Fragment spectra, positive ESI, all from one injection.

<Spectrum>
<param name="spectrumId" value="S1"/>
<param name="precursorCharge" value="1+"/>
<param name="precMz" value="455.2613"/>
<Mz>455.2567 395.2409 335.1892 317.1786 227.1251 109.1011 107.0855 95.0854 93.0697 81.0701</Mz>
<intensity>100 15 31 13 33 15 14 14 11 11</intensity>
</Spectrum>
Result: Mass differences fit C2H4O2 to 395.2409. Fragments with one fitting formula: 109.1011 C8H13+, 107.0855 C8H11+, 95.0854 C7H11+, 93.0697 C7H9+, 81.0701 C6H9+. No confident formula. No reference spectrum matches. Retention time: 350 s.

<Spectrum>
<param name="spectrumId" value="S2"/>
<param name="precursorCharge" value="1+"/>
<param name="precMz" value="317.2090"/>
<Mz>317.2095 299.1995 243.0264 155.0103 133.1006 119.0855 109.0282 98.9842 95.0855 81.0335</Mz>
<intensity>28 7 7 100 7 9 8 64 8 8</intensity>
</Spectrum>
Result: Best ion formula, uncertain: C18H30NaO3+. This spectrum alone may not be enough to confirm it. Retention time: 351 s.

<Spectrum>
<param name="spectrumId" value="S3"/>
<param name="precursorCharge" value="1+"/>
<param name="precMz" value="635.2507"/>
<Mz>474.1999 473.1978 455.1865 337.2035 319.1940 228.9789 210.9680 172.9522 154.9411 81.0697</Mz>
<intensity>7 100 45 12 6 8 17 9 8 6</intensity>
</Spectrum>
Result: Mass differences fit C6H10O5 to 473.1978, C6H12O6 to 455.1865. Fragments with one fitting formula: 81.0697 C6H9+. No confident formula. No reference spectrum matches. Retention time: 351 s.

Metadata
Source given for the study: C57BL/6N
Acquired on: Q Exactive
Preparation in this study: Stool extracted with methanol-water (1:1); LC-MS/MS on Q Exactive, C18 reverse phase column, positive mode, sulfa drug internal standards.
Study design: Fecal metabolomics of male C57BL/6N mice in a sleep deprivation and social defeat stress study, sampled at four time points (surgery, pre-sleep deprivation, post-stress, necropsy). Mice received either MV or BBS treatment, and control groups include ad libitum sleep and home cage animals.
Material: control food
Latitude and longitude as deposited: 42.06 N, 87.67 W
Extract: methanol-water (1:1)
Time: surgery
Method: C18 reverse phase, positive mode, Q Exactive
Study: ONR Primary - Stool
Tags: sleep, GNPS, ONR, Stool, Metabolomics
